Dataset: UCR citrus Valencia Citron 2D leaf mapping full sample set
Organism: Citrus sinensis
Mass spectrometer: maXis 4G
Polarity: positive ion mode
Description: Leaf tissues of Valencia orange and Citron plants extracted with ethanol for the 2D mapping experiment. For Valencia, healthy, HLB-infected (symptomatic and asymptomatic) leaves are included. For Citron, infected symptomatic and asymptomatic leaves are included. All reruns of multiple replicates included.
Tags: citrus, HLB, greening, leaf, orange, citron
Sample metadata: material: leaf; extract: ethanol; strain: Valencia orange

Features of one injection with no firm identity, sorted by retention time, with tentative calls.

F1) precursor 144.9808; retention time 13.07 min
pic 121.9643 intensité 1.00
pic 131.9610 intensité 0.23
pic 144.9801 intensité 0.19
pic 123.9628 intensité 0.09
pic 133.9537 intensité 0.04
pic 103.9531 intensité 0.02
Reads as inorganic or metal-containing ion.

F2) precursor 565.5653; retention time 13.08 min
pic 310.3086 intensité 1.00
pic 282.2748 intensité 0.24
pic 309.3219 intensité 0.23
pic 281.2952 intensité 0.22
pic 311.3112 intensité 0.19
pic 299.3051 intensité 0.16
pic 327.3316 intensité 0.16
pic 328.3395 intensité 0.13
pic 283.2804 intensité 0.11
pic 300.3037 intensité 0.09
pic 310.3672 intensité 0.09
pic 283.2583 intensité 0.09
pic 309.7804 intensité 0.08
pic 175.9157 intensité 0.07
[M+H]+ of C36H72N2O2; probably N-[2-(hexadecanoylamino)ethyl]octadecanamide, CCCCCCCCCCCCCCCCCC(=O)NCCNC(=O)CCCCCCCCCCCCCCC or a near isomer. Class: Fatty Acyls. This scan alone may not settle the call.
Candidates for C36H72N2O2 [M+H]+, with the chance of each: 0.74 N-[2-(hexadecanoylamino)ethyl]octadecanamide, CCCCCCCCCCCCCCCCCC(=O)NCCNC(=O)CCCCCCCCCCCCCCC | 0.26 none of these
Peaks: 281.2952 = C18H37N2+ | 299.3051 = C18H39N2O+ | 310.3086 = C20H40NO+

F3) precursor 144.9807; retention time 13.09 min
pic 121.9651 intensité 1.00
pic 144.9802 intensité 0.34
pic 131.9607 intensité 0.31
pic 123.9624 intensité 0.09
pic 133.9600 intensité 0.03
Reads as inorganic or metal-containing ion. This scan alone may not settle the call.

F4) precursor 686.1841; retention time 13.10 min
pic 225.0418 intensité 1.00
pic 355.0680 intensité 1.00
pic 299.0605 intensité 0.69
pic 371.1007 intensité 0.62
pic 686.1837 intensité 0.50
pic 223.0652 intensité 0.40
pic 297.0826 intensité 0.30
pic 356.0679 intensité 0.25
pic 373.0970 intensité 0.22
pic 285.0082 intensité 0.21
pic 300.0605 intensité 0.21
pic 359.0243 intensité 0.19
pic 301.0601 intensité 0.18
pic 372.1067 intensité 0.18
Reads as siloxane background ion. This scan alone may not settle the call.

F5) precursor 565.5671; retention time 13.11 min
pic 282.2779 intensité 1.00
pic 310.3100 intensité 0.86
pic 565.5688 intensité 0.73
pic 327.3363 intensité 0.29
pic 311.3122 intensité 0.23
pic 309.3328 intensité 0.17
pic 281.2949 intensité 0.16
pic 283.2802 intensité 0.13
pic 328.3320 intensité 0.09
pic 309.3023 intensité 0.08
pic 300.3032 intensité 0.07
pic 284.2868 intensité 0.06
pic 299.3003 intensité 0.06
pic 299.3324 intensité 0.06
[M+H]+ of C36H72N2O2; probably N-[2-(hexadecanoylamino)ethyl]octadecanamide, CCCCCCCCCCCCCCCCCC(=O)NCCNC(=O)CCCCCCCCCCCCCCC or a near isomer.
Candidates for C36H72N2O2 [M+H]+, with the chance of each: 0.70 N-[2-(hexadecanoylamino)ethyl]octadecanamide, CCCCCCCCCCCCCCCCCC(=O)NCCNC(=O)CCCCCCCCCCCCCCC | 0.30 none of these
Peaks: 281.2949 = C18H37N2+ | 282.2779 = C18H36NO+ | 299.3324 = C20H43O+ | 310.3100 = C20H40NO+ | 327.3363 = C20H43N2O+ | 565.5688 = precursor

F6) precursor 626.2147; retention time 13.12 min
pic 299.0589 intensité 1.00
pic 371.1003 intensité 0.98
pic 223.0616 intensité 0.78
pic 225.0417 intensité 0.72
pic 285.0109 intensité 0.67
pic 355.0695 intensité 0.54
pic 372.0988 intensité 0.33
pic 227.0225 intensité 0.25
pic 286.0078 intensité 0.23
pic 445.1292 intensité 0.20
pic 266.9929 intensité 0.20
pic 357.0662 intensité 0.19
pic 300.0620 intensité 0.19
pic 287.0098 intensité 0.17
Reads as siloxane background ion.

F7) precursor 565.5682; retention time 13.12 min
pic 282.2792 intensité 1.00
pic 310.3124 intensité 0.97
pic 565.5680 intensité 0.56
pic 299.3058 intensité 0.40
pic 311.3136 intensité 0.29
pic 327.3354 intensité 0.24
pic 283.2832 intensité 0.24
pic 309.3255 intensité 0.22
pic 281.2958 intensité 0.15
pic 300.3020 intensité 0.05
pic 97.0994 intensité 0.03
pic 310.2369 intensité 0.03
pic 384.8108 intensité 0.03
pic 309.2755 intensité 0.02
[M+H]+ of C36H72N2O2; probably N-[2-(hexadecanoylamino)ethyl]octadecanamide, CCCCCCCCCCCCCCCCCC(=O)NCCNC(=O)CCCCCCCCCCCCCCC or a near isomer. Class: Fatty Acyls.
Candidates for C36H72N2O2 [M+H]+, with the chance of each: 0.73 N-[2-(hexadecanoylamino)ethyl]octadecanamide, CCCCCCCCCCCCCCCCCC(=O)NCCNC(=O)CCCCCCCCCCCCCCC | 0.27 none of these
Peaks: 281.2958 = C18H37N2+ | 282.2792 = C18H36NO+ | 299.3058 = C18H39N2O+ | 309.3255 = C20H41N2+ | 327.3354 = C20H43N2O+ | 565.5680 = precursor

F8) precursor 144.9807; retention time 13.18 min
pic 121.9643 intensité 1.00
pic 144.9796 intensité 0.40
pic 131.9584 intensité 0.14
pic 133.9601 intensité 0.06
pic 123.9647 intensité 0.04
Reads as inorganic or metal-containing ion. This scan alone may not settle the call.

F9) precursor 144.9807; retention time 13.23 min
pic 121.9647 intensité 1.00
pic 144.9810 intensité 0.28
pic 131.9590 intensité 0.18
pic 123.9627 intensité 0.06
Reads as inorganic or metal-containing ion. This scan alone may not settle the call.

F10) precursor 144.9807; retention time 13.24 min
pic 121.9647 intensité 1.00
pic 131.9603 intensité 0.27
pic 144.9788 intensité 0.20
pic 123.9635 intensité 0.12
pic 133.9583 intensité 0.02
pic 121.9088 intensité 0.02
Reads as inorganic or metal-containing ion.

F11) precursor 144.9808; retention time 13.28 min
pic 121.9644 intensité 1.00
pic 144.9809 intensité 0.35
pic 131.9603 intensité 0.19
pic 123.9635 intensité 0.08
Reads as inorganic or metal-containing ion.

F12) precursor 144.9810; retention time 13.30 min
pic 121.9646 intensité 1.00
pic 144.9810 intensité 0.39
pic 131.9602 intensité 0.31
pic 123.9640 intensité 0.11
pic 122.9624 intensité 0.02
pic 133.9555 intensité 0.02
Reads as inorganic or metal-containing ion.

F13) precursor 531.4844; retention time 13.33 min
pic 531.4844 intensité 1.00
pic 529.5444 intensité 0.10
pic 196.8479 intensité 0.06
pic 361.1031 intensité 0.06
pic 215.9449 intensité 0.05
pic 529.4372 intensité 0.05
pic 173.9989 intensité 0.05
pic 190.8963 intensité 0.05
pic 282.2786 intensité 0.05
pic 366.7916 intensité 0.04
Composition C32H64N2NaO2+; not identified further. Another ion of the same compound would help confirm this.

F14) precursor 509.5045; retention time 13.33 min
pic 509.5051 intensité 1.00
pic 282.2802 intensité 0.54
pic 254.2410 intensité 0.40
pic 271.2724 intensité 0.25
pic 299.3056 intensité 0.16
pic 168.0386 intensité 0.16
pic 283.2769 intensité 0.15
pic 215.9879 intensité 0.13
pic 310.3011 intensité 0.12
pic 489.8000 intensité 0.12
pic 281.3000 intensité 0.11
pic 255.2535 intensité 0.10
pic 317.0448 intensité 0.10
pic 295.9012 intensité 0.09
Composition C32H65N2O2+; not identified further. This scan alone may not settle the call.

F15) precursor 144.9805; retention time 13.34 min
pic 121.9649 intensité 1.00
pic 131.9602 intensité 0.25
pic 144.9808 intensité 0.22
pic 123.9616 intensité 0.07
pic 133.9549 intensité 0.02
Reads as inorganic or metal-containing ion. This scan alone may not settle the call.

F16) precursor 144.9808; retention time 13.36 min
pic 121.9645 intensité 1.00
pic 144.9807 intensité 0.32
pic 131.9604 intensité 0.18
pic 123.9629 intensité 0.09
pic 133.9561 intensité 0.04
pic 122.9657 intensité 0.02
Reads as inorganic or metal-containing ion.

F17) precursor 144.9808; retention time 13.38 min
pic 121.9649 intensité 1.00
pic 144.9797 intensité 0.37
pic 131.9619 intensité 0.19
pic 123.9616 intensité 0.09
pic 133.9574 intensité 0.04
Reads as inorganic or metal-containing ion. This scan alone may not settle the call.

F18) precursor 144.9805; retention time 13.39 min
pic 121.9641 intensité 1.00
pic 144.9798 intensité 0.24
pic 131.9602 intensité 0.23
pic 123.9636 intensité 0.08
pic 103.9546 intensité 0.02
Reads as inorganic or metal-containing ion. This scan alone may not settle the call.

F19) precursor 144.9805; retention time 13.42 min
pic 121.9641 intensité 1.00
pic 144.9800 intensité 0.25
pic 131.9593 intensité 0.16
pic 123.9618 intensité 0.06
Reads as inorganic or metal-containing ion. This scan alone may not settle the call.

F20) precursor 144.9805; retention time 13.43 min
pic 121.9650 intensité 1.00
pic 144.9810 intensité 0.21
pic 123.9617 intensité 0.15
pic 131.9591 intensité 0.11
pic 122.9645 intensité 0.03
Reads as inorganic or metal-containing ion.

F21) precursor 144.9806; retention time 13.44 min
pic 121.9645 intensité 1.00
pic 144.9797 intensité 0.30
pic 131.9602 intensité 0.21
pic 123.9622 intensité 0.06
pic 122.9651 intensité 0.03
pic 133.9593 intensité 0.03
Reads as inorganic or metal-containing ion. This scan alone may not settle the call.

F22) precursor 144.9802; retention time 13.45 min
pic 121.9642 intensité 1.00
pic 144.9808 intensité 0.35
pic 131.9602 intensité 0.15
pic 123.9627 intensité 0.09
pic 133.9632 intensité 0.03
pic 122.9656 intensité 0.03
Reads as inorganic or metal-containing ion.

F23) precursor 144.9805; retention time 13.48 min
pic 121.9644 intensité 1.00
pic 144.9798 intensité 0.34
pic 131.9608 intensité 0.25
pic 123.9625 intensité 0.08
Reads as inorganic or metal-containing ion.

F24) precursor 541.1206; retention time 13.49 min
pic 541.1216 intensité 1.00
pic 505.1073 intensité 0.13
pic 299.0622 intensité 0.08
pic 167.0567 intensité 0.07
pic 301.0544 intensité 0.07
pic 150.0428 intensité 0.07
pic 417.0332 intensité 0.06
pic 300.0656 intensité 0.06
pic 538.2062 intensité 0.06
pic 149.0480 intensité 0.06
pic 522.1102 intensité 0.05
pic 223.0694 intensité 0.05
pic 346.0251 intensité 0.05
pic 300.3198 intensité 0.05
Unknown.

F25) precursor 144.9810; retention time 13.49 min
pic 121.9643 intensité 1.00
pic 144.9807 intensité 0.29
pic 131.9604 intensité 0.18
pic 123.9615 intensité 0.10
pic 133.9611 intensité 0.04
Reads as inorganic or metal-containing ion.

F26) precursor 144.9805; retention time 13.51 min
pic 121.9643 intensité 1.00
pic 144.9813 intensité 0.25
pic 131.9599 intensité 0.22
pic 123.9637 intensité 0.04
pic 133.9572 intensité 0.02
Reads as inorganic or metal-containing ion. This scan alone may not settle the call.

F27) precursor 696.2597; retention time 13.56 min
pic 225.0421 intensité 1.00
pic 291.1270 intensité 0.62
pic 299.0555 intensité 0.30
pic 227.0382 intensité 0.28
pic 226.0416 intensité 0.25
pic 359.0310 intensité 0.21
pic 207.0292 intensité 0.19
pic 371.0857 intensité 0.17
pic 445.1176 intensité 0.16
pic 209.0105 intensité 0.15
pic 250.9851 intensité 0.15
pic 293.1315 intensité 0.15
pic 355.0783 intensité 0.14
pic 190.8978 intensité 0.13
Reads as siloxane background ion. This scan alone may not settle the call.

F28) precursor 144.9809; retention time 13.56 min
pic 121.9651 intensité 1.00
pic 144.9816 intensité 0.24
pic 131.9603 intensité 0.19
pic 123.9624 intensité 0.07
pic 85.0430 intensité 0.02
Reads as inorganic or metal-containing ion.

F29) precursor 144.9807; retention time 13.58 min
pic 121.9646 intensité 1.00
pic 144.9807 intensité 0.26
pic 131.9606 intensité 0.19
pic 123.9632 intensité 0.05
Reads as inorganic or metal-containing ion.
